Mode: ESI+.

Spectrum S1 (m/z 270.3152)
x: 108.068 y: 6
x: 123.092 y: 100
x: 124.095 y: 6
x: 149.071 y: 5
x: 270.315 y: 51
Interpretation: Tentative composition C18H40N+. This scan alone may not settle the call. Much of the strong signal is not assigned to this ion. Retention time: 1.5 min.

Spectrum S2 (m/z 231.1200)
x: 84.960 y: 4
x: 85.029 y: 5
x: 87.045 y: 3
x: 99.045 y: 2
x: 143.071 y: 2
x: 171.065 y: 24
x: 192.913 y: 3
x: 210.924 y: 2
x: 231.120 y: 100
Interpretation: Composition C9H20NaO5+; not identified further. Another ion of the same compound would help confirm this. Retention time: 1.5 min.

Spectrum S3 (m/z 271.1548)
x: 106.065 y: 5 ann: C7H8N+ (C8H11N3O lost)
x: 108.070 y: 4
x: 123.092 y: 100 ann: C7H11N2+ (C8H8N2O lost)
x: 124.095 y: 8
x: 137.071 y: 5 ann: C7H9N2O+ (C8H10N2 lost)
x: 149.071 y: 5 ann: C8H9N2O+ (C7H10N2 lost)
x: 271.155 y: 8 ann: C15H19N4O+ precursor
Interpretation: Tentative composition C15H19N4O+. Retention time: 1.5 min.
Candidates for C15H18N4O [M+H]+, with the chance of each: 1,3-bis(5-amino-2-methylphenyl)urea, Cc1ccc(N)cc1NC(=O)Nc1cc(N)ccc1C 0.23; 1,3-bis(3-amino-4-methylphenyl)urea, Cc1ccc(NC(=O)Nc2ccc(C)c(N)c2)cc1N 0.07; something else 0.70

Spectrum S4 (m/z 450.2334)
x: 83.050 y: 4
x: 111.046 y: 13
x: 155.070 y: 100
x: 156.074 y: 11
x: 173.081 y: 24 ann: C8H13O4+
x: 217.107 y: 19 ann: C10H17O5+
x: 389.180 y: 9 ann: C18H29O9+ (C2H7NO lost)
x: 433.206 y: 80 ann: C20H33O10+ (NH3 lost)
x: 434.209 y: 26
Interpretation: [M+NH4]+ of C20H32O10, probably 1,4,7,14,17,20-hexaoxacyclohexacosane-8,13,21,26-tetrone, O=C1CCCCC(=O)OCCOCCOC(=O)CCCCC(=O)OCCOCCO1. Class: Carboxylic acids and derivatives. Retention time: 1.5 min.
Candidates for C20H32O10 [M+NH4]+, with the chance of each: 1,4,7,14,17,20-hexaoxacyclohexacosane-8,13,21,26-tetrone, O=C1CCCCC(=O)OCCOCCOC(=O)CCCCC(=O)OCCOCCO1 0.74; something else 0.26

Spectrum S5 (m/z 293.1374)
x: 87.045 y: 4
x: 103.076 y: 2
x: 111.045 y: 2
x: 125.108 y: 2 ann: C7H13N2+ (C8H5N2NaO lost)
x: 136.063 y: 2 ann: C7H8N2O+•
x: 142.087 y: 2
x: 159.055 y: 13 ann: C9H7N2O+ (C6H11N2Na lost)
x: 232.075 y: 3 ann: C14H11NNaO+ (CH7N3 lost)
x: 259.149 y: 3
x: 274.777 y: 2
x: 276.100 y: 2
x: 293.137 y: 100 ann: C15H18N4NaO+ precursor
Interpretation: Tentative composition C15H18N4NaO+. Another ion of the same compound would help confirm this. Retention time: 1.5 min.

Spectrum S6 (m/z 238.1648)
x: 84.961 y: 5
x: 89.060 y: 90 ann: C4H9O2+ (C6H15NO3 lost)
x: 125.017 y: 6
x: 133.086 y: 100
x: 134.089 y: 9
x: 178.061 y: 20
x: 221.066 y: 11
x: 221.138 y: 37 ann: C10H21O5+ (NH3 lost)
x: 222.145 y: 6
x: 238.168 y: 6
Interpretation: [M+NH4]+ of C10H20O5; best candidate, uncertain: 15-Crown-5, C1COCCOCCOCCOCCO1. Class: Organooxygen compounds. Retention time: 1.5 min.
Candidates, with the chance of each: 15-Crown-5, C1COCCOCCOCCOCCO1 as [M+NH4]+ 0.59; 2-[2-[2-[2-(2-aminoethoxy)ethoxy]ethoxy]ethoxy]ethanol, NCCOCCOCCOCCOCCO as [M+H]+ 0.05; something else 0.36

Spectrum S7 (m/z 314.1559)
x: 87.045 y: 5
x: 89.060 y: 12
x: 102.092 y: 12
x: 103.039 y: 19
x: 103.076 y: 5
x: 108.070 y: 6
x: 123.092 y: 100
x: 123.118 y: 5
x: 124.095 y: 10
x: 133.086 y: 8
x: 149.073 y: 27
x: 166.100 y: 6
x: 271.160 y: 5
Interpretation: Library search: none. Formula: undetermined. Small ions: 103.076 C5H11O2+, 103.039 C4H7O3+, 102.092 C5H12NO+, 89.060 C4H9O2+, 87.045 C4H7O2+. Retention time: 1.5 min.

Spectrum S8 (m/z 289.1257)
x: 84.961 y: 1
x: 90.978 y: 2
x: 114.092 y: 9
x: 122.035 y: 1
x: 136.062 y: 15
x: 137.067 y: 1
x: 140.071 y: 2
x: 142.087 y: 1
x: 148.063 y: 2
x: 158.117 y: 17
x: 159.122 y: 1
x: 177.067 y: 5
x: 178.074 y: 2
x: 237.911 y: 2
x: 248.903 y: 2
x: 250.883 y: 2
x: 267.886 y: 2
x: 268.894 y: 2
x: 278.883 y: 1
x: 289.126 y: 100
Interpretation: Tentative composition C11H22NaO7+. Another ion of the same compound would help confirm this. Retention time: 1.6 min.

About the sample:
Species: Homo sapiens
MS platform: Q Exactive
Preparation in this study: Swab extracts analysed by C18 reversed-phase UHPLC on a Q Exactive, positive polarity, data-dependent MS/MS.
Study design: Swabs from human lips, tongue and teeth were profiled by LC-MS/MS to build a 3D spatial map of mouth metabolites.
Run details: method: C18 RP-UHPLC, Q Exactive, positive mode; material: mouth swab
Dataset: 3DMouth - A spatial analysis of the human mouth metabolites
Tags: Human, Swab, Mouth, Teeth
